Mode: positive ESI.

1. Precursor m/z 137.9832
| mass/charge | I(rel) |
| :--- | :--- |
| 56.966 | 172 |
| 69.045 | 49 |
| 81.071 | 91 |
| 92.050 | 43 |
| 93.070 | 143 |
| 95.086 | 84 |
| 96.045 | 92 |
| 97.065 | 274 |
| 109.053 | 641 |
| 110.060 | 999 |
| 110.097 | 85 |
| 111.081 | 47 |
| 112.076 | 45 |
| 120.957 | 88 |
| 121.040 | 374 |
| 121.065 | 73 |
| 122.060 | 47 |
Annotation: Unassigned. It comes off at 1.2 min.

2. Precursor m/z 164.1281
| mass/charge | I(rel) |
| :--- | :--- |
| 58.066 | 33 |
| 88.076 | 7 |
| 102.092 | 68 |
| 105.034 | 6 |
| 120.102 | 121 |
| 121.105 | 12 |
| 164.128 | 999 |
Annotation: Assigned ions: 120.102 C5H14NO2+, 102.092 C5H12NO+, 58.066 C3H8N+. [M]+ of C7H18NO3, probably tris(2-hydroxyethyl)-methylazanium, C[N+](CCO)(CCO)CCO. It comes off at 1.0 min.
Possible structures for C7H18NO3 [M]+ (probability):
  0.74 tris(2-hydroxyethyl)-methylazanium, C[N+](CCO)(CCO)CCO
  0.26 other

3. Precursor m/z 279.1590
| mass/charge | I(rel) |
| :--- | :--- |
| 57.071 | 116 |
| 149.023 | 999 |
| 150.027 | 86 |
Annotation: Ion C16H23O4+, likely [M+H]+ of C16H22O4; structure open. Class: Benzene and substituted derivatives. It comes off at 1.2 min.
Possible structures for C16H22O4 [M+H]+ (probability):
  0.30 Dibutyl phthalate, CCCCOC(=O)c1ccccc1C(=O)OCCCC
  0.11 Diisobutyl phthalate, CC(C)COC(=O)c1ccccc1C(=O)OCC(C)C
  0.59 other

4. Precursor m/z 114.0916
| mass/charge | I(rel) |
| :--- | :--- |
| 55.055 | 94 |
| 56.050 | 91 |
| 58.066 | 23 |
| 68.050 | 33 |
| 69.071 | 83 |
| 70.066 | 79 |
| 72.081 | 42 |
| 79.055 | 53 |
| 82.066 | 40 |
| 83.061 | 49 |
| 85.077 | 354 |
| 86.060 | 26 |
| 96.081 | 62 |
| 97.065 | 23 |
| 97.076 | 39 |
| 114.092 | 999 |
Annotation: Losses from the precursor: H2O to 96.081, H2O + NH3 to 79.055, C2H2O to 72.081, CH3NO to 69.071. Best ion formula, uncertain: C6H12NO+. A better scan would help confirm this. It comes off at 1.1 min.

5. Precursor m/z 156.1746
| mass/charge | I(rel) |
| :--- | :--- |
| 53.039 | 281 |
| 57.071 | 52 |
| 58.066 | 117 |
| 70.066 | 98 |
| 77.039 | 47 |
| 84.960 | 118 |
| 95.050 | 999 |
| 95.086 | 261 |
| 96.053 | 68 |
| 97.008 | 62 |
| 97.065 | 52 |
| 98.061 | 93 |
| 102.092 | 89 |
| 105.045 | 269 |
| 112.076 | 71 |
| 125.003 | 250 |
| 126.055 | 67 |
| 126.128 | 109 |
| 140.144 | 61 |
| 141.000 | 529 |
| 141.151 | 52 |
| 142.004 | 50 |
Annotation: Fragment formulas: 57.071 C4H9+, 53.039 C4H5+. Ion C10H22N+, likely [M+NH4]+ of C10H18; structure open. Much of the strong signal is not assigned to this ion. It comes off at 1.2 min.

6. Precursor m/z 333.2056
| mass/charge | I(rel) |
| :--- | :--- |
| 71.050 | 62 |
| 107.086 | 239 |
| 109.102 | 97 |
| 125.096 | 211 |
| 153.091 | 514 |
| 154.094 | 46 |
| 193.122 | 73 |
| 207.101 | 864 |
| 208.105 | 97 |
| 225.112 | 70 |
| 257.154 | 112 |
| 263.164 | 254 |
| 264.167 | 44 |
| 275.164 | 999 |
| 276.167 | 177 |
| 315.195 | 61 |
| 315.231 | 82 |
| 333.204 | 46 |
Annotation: Fragments: 275.164 C17H23O3+, 207.101 C12H15O3+, 153.091 C9H13O2+. Tentatively Cannabichromanon, CCCCCc1cc(O)c2c(c1)OC(C)(C)C(CCC(C)=O)C2=O or a related isomer (C20H28O4, [M+H]+). It comes off at 1.1 min.
Possible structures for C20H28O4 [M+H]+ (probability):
  0.47 Cannabichromanon, CCCCCc1cc(O)c2c(c1)OC(C)(C)C(CCC(C)=O)C2=O
  0.53 other

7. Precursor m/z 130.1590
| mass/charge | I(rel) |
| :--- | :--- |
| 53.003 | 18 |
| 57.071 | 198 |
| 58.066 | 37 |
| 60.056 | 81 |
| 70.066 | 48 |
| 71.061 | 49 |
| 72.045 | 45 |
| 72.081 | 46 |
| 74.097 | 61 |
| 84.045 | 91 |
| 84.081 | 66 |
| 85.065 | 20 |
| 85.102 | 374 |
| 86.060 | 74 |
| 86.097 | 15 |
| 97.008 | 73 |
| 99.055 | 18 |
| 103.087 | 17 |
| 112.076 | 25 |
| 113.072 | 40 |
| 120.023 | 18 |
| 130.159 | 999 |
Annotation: Losses from the precursor: C2H7N to 85.102, C4H8 to 74.097. Best ion formula, uncertain: C8H20N+. It comes off at 1.2 min.

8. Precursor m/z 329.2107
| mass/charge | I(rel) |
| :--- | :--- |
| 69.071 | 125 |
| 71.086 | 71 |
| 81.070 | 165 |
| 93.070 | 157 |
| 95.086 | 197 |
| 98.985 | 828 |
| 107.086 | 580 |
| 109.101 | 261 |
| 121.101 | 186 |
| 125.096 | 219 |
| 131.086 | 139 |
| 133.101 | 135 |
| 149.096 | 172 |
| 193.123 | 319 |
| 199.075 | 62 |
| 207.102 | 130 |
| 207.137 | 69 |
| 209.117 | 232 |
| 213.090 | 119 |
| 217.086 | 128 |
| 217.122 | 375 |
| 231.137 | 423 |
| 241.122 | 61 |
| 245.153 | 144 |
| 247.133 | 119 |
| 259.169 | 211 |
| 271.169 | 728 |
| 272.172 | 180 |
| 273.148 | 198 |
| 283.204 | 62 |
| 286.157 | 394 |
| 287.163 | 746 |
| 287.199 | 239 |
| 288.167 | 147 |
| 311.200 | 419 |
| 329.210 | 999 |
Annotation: Losses from the precursor: H2O to 311.200, C2H2O to 287.199, C3H6 to 287.163, C4H8 to 273.148. Ion C21H29O3+, likely [M+H]+ of C21H28O3; structure open. Class: Benzopyrans. It comes off at 1.3 min.
Possible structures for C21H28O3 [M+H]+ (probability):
  0.08 CCCCCc1cc(O)c2c(c1)OC(C)(C)C1=C2C(=O)C(C)CC1
  0.08 CCCCCc1cc(O)c2c(c1)OC(C)(C)C1=C2CC(C)CC1=O
  0.84 other

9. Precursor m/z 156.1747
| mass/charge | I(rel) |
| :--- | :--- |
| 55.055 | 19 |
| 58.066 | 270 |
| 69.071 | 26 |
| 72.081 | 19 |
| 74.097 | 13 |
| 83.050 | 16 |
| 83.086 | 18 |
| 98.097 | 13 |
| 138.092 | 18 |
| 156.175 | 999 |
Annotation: Composition C10H22N+; not identified further. A better scan would help confirm this. It comes off at 1.1 min.

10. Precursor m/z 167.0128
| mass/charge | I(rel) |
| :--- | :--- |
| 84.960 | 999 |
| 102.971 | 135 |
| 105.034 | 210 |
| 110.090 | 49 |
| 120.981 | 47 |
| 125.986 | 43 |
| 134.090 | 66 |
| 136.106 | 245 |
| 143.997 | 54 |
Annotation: Likely inorganic or metal-containing ion. It comes off at 1.3 min.

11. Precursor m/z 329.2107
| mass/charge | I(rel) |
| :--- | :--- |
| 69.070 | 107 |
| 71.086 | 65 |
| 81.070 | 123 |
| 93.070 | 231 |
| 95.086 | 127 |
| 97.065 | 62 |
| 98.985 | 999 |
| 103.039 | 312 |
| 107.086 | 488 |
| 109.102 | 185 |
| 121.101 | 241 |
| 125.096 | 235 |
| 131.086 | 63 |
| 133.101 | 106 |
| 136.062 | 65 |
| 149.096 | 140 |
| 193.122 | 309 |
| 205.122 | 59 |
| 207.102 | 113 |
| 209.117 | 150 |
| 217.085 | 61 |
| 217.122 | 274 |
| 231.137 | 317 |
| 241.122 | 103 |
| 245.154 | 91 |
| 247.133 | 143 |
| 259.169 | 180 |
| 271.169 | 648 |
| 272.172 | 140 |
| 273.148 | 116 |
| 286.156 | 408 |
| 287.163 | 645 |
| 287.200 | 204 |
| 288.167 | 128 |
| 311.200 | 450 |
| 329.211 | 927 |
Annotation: Losses from the precursor: H2O to 311.200, C2H2O to 287.200, C3H6 to 287.163, C4H8 to 273.148. Ion C21H29O3+, likely [M+H]+ of C21H28O3; structure open. It comes off at 1.2 min.
Possible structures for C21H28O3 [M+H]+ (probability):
  0.08 CCCCCc1cc(O)c2c(c1)OC(C)(C)C1=C2C(=O)C(C)CC1
  0.08 CCCCCc1cc(O)c2c(c1)OC(C)(C)C1=C2CC(C)CC1=O
  0.84 other

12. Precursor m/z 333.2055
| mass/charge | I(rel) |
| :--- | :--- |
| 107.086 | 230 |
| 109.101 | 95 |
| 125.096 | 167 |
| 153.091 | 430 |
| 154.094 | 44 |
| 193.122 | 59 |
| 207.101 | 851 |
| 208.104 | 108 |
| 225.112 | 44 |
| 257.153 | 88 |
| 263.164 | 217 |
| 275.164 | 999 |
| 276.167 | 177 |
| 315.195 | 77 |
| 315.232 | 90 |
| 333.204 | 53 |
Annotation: Peaks explained: 275.164 C17H23O3+, 263.164 C16H23O3+, 207.101 C12H15O3+, 153.091 C9H13O2+, 125.096 C8H13O+, 107.086 C8H11+. Tentatively Cannabichromanon, CCCCCc1cc(O)c2c(c1)OC(C)(C)C(CCC(C)=O)C2=O or a related isomer (C20H28O4, [M+H]+). It comes off at 1.2 min.
Possible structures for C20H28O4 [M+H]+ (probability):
  0.47 Cannabichromanon, CCCCCc1cc(O)c2c(c1)OC(C)(C)C(CCC(C)=O)C2=O
  0.53 other

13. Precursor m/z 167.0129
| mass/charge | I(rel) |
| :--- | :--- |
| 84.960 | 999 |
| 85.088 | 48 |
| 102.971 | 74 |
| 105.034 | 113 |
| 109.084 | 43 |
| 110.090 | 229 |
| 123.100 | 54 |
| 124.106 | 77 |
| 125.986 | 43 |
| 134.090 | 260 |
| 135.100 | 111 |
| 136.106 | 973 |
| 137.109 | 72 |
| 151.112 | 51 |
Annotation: Likely inorganic or metal-containing ion. A better scan would help confirm this. It comes off at 1.1 min.

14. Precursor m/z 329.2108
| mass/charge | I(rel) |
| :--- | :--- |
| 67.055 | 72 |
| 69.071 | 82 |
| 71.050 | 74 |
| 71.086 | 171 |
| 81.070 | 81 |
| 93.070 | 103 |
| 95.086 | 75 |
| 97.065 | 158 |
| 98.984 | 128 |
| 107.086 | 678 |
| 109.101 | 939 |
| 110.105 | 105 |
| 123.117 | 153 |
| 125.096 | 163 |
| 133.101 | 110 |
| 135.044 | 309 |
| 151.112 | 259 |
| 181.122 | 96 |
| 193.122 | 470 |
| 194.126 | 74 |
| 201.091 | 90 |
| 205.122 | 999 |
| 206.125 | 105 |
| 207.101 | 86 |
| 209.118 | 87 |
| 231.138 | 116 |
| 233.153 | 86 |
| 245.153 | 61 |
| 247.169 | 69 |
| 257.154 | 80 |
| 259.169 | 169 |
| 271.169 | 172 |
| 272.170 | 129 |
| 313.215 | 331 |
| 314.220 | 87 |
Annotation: Main product ions: 205.122 C13H17O2+, 109.101 C8H13+. Ion C21H29O3+, likely [M+H]+ of C21H28O3; structure open. It comes off at 1.2 min.

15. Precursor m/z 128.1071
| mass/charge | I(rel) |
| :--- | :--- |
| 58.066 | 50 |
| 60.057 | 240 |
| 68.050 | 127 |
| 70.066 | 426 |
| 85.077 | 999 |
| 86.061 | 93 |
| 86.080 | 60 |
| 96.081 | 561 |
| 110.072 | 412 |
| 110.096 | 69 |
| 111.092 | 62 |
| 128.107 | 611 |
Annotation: Losses from the precursor: CH4O to 96.081. Fragments: 110.096 C7H12N+, 96.081 C6H10N+, 86.061 C4H8NO+, 70.066 C4H8N+, 68.050 C4H6N+, 58.066 C3H8N+. Ion C7H14NO+, likely [M+H]+ of C7H13NO; structure open. It comes off at 1.1 min.

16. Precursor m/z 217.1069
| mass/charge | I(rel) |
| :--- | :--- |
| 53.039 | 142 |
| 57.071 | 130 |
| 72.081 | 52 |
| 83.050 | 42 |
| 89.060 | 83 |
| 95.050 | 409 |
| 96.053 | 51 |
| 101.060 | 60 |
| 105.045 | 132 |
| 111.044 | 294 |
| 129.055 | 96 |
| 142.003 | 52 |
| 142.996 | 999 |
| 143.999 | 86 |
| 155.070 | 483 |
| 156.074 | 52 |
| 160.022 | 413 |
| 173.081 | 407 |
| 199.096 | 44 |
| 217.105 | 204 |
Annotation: Best ion formula, uncertain: C10H17O5+. It comes off at 1.2 min.

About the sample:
Organism listed for the study: Water
Study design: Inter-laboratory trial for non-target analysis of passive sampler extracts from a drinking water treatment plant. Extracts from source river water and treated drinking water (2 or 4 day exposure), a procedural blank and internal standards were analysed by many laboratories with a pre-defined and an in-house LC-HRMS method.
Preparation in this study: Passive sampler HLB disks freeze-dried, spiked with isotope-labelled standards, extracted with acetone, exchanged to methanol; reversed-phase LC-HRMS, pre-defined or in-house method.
Method: in-house method, reversed-phase LC-HRMS
Material: drinking water passive sampler extract
Repository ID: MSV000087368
